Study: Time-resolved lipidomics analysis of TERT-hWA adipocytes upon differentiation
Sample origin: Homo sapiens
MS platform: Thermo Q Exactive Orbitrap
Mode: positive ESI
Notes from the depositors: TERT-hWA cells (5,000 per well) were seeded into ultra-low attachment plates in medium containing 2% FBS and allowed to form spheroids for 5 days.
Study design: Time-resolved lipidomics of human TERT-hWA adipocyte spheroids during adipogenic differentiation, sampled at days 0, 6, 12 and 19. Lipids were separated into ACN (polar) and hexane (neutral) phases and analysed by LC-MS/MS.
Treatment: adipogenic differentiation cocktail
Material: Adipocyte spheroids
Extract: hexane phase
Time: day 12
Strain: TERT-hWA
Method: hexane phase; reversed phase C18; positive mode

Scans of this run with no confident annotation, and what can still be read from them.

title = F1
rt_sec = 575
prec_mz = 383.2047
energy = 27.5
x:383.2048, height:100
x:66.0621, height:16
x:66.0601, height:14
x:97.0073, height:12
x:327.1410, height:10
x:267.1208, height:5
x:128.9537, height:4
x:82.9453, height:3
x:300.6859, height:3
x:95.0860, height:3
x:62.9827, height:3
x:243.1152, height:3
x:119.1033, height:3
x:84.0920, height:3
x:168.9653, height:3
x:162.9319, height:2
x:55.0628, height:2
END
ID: Ion formula C18H32NaO7+; adduct and structure open.

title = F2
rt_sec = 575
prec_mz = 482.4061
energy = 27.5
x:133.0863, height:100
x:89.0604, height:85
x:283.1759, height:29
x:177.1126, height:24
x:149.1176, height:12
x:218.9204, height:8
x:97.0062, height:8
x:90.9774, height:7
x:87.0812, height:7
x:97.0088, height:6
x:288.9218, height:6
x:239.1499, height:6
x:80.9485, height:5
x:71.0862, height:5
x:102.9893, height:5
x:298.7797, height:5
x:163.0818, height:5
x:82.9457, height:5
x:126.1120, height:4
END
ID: Likely formula C25H52O7 ([M+NH4]+, ion C25H56NO7+). Likely class: Organooxygen compounds.
Candidates for C25H52O7 [M+NH4]+, with the chance of each: 0.27 CCCCCCCCCCCCCOCCOCCOCCOCCOCCOCCO | 0.08 CCCCCCCCCCCC(C)OCCOCCOCCOCCOCCOCCO (in silico) | 0.65 something else

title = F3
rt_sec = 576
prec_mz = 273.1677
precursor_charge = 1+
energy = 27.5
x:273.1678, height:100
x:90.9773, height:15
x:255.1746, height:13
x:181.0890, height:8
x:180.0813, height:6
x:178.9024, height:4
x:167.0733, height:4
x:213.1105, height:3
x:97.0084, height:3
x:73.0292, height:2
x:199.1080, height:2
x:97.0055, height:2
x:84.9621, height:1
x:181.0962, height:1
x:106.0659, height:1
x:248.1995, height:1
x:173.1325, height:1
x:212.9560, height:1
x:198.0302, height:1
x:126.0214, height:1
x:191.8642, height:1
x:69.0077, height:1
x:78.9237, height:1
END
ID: Ion formula C12H26NaO5+; adduct and structure open. Another ion of the same compound would help confirm this. The spectrum may be mixed.

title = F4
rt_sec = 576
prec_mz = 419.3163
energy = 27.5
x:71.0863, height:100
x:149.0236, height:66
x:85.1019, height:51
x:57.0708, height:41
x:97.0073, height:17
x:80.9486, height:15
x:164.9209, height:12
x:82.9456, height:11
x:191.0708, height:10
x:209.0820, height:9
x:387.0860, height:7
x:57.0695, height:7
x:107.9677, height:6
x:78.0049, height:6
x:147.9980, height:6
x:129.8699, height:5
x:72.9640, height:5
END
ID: Low-mass fragments fit 85.1019 C6H13+, 71.0863 C5H11+, 57.0708 C4H9+, 57.0695 C4H9+. Formula candidates: C26H43O4+ (58% of fragment height). If right, neutral C26H42O4, [M+H]+.

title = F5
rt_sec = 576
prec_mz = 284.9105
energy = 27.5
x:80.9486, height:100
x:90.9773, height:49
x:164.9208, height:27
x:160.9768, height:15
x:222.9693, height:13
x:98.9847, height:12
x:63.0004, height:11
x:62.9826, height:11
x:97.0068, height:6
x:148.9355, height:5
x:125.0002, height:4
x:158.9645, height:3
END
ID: Likely inorganic or metal-containing ion. The spectrum may be mixed.

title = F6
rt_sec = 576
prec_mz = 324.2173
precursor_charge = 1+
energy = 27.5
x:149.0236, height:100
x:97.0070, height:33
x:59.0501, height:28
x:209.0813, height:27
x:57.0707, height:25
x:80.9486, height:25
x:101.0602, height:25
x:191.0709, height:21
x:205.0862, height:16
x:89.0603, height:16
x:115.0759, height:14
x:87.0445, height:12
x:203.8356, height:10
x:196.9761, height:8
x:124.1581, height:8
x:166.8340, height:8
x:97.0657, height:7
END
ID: Likely formula C18H26O4 ([M+NH4]+, ion C18H30NO4+). Likely class: Benzene and substituted derivatives.

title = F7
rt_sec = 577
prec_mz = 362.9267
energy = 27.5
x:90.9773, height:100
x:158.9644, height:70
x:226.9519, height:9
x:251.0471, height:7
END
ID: Reads as salt cluster ion (C5H5O10Na6+).

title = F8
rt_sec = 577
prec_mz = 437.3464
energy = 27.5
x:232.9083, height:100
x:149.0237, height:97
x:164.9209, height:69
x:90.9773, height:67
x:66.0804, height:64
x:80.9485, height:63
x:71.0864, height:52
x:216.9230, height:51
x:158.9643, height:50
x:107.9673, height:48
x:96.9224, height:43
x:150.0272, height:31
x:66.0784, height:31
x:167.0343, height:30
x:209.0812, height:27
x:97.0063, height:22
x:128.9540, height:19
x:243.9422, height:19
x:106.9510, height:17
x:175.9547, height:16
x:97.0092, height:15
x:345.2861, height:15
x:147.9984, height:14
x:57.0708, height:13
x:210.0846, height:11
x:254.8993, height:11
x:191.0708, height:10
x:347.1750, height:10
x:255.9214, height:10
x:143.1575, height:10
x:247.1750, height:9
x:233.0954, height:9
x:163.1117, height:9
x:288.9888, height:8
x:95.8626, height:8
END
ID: Ion formula C26H46NO4+; adduct and structure open. The selected precursor is its M+1 isotope peak.
